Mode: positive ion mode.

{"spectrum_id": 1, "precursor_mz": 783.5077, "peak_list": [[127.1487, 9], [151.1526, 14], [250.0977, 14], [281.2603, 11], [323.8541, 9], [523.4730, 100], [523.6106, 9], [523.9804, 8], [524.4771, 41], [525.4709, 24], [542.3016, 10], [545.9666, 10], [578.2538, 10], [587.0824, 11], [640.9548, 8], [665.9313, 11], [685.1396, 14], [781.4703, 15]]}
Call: Tentatively the lipid PI 30:0 (C39H75O13P, [M+H]+). (p = 0.58). RT 368 s.
Fragment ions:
  523.4730 C33H63O4+
  127.1487 C9H19+

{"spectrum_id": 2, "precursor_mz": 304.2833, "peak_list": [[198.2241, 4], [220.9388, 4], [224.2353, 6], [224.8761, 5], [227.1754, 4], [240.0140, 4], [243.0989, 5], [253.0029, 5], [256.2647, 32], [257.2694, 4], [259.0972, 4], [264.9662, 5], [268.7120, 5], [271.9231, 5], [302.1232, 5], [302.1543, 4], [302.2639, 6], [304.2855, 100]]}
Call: Best ion formula, uncertain: C17H38NO3+. This scan alone may not settle the call. RT 292 s.

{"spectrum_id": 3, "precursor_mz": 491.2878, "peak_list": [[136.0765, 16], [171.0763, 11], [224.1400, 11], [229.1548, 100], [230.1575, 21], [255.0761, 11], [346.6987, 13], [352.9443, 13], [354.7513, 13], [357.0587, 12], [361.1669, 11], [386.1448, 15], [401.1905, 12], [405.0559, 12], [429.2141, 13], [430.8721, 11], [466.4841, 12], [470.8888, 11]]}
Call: [M+H]+ of C25H38N4O6; a weak lead is tyrosyl-l-valyl-l-prolyl-l-leucine, CC(C)CC(NC(=O)C1CCCN1C(=O)C(NC(=O)C(N)Cc1ccc(O)cc1)C(C)C)C(=O)O or something close to it. This scan alone may not settle the call. (p = 0.51). RT 162 s.
Fragment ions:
  429.2141 C22H29N4O5+
  401.1905 C23H29O6+
  171.0763 C7H11N2O3+
  136.0765 C8H10NO+
Ranked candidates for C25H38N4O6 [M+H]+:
  tyrosyl-l-valyl-l-prolyl-l-leucine, CC(C)CC(NC(=O)C1CCCN1C(=O)C(NC(=O)C(N)Cc1ccc(O)cc1)C(C)C)C(=O)O 37%
  CCC(C)C(NC(=O)C1CCCN1C(=O)C(NC(=O)C(N)Cc1ccc(O)cc1)C(C)C)C(=O)O (in silico) 7%
  something else 56%

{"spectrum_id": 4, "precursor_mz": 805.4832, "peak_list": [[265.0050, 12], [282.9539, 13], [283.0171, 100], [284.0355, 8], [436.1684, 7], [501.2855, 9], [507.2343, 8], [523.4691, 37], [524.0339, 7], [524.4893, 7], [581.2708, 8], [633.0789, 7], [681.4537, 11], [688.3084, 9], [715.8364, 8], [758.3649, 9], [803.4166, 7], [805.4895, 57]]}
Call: Likely the lipid PI 30:0 (C39H75O13P, [M+Na]+). (p = 0.80). RT 419 s.

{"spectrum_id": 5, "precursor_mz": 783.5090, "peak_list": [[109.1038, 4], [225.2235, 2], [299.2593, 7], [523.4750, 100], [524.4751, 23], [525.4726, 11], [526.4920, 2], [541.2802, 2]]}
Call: Tentatively the lipid PI 30:0 (C39H75O13P, [M+H]+). (p = 0.58). RT 468 s.
Fragment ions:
  523.4750 C33H63O4+
  299.2593 C18H35O3+

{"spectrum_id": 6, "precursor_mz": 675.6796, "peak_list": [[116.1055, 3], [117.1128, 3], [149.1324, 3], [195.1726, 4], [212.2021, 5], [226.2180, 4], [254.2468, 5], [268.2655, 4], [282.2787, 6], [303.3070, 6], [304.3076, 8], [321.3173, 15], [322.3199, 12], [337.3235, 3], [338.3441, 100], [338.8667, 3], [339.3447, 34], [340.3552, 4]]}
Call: The ion is C44H87N2O2+. RT 501 s.

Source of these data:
Sample origin: Propionibacterium acnes
Acquired on: maXis
Study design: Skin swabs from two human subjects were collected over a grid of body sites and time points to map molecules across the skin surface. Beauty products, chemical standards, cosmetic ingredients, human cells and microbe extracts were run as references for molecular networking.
Medium: BHI
Dataset: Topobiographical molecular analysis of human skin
